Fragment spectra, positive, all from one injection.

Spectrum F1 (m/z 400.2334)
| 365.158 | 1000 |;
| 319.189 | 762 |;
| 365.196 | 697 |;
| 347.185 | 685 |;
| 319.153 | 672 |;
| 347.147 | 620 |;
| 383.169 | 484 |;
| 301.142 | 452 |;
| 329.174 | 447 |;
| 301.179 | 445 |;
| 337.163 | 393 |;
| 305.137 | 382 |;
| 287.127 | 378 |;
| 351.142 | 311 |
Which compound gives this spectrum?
Best ion formula, uncertain: C20H34NO7+. This scan alone may not settle the call. Retention time: 6.1 min.

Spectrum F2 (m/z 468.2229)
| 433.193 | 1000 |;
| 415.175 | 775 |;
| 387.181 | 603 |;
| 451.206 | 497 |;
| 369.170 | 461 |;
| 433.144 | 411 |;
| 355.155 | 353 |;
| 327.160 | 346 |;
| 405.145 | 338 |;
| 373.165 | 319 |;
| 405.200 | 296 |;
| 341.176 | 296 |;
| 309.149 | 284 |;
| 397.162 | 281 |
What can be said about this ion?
Composition C23H34NO9+; not identified further. Confidence 0.99. Retention time: 6.1 min.
Peak formulas, by exact mass: 309.149 C20H21O3+; 327.160 C20H23O4+; 341.176 C21H25O4+; 355.155 C21H23O5+; 369.170 C22H25O5+ (loss of CH9NO4); 373.165 C21H25O6+ (loss of C2H9NO3); 387.181 C22H27O6+ (loss of CH7NO3); 405.200 C18H31NO9+•; 415.175 C23H27O7+ (loss of 2 H2O + NH3)

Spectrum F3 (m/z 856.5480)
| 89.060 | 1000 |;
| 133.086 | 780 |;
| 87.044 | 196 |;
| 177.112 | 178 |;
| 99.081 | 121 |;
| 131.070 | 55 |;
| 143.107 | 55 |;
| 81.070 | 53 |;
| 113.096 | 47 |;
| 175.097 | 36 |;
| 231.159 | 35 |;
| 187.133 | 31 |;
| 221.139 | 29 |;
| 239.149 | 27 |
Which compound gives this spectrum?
Best ion formula, uncertain: C38H82NO19+. Class: Organooxygen compounds. Confidence 0.66. Retention time: 6.1 min.
Structure candidates for C38H78O19 [M+NH4]+, most likely first: 8% CCC(CO)(COCCOCCOCCOCCOCCOCCOCCOCCO)COCCOCCOCCOCCOCCOCCOCCOCCO (in silico); 4% OCCOCCOCCOCCOCCOCCOCCOCCOCCCCOCCOCCOCCOCCOCCOCCOCCOCCOCCO; 88% none of these
Peak formulas, by exact mass: 81.070 C6H9+; 87.044 C4H7O2+; 89.060 C4H9O2+; 99.081 C6H11O+; 113.096 C7H13O+; 131.070 C6H11O3+; 133.086 C6H13O3+; 143.107 C8H15O2+; 177.112 C8H17O4+

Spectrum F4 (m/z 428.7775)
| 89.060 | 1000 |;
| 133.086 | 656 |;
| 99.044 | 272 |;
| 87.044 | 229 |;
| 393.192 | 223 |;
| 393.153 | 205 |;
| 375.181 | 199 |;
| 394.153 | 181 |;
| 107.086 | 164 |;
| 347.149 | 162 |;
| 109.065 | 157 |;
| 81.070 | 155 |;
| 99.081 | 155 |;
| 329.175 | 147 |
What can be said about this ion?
By mass alone: 133.086 C6H13O3+, 109.065 C7H9O+, 107.086 C8H11+, 99.081 C6H11O+, 99.044 C5H7O2+, 89.060 C4H9O2+, 87.044 C4H7O2+, 81.070 C6H9+. Possible markers: 133.086 (polyethylene glycol unit), 89.060 (polyethylene glycol unit). Retention time: 6.1 min.

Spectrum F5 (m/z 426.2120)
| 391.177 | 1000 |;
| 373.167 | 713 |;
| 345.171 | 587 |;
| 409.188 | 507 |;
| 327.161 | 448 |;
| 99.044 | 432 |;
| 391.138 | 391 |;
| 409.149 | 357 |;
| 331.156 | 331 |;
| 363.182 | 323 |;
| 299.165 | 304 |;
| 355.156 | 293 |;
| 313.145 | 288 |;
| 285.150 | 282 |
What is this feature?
Ion C21H32NO8+, likely [M+NH4]+ of C21H28O8; structure open. Retention time: 6.1 min.

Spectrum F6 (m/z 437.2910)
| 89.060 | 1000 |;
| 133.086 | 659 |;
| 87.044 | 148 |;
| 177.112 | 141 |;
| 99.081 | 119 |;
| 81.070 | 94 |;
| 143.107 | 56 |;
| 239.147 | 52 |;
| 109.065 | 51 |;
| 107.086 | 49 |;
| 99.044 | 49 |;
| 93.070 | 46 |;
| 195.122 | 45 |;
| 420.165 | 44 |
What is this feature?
By mass alone: 143.107 C8H15O2+, 133.086 C6H13O3+, 109.065 C7H9O+, 99.081 C6H11O+, 89.060 C4H9O2+, 87.044 C4H7O2+, 81.070 C6H9+. Possible markers: 133.086 (polyethylene glycol unit), 89.060 (polyethylene glycol unit). Ranked ion formulas (unconfirmed): C25H41O6+ 0.09. Retention time: 6.1 min.

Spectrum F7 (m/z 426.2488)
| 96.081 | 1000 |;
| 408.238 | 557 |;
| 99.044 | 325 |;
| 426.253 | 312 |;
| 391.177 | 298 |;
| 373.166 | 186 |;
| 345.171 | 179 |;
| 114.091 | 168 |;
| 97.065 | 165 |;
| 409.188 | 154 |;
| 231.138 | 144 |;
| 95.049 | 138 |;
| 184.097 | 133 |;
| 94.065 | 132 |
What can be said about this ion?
Best ion formula, uncertain: C22H36NO7+. This scan alone may not settle the call. Confidence 0.74. Retention time: 6.2 min.
Peak formulas, by exact mass: 94.065 C6H8N+; 95.049 C6H7O+; 96.081 C6H10N+; 97.065 C6H9O+; 99.044 C5H7O2+; 114.091 C6H12NO+; 184.097 C9H14NO3+; 231.138 C15H19O2+; 345.171 C20H25O5+ (loss of C2H11NO2); 408.238 C22H34NO6+ (loss of H2O); 426.253 precursor

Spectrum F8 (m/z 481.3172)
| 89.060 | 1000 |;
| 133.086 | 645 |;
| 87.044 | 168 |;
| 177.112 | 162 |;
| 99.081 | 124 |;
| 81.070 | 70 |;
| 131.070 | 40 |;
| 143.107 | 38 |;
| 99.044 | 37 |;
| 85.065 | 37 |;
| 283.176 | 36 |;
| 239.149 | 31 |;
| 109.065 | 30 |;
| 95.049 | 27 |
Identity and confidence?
By mass alone: 133.086 C6H13O3+, 99.081 C6H11O+, 89.060 C4H9O2+, 87.044 C4H7O2+, 81.070 C6H9+. Possible markers: 133.086 (polyethylene glycol unit), 89.060 (polyethylene glycol unit). Ranked ion formulas (unconfirmed): C27H45O7+ 0.41. Retention time: 6.2 min.

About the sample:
Source given for the study: environmental samples
Mass spectrometer: Q Exactive
Study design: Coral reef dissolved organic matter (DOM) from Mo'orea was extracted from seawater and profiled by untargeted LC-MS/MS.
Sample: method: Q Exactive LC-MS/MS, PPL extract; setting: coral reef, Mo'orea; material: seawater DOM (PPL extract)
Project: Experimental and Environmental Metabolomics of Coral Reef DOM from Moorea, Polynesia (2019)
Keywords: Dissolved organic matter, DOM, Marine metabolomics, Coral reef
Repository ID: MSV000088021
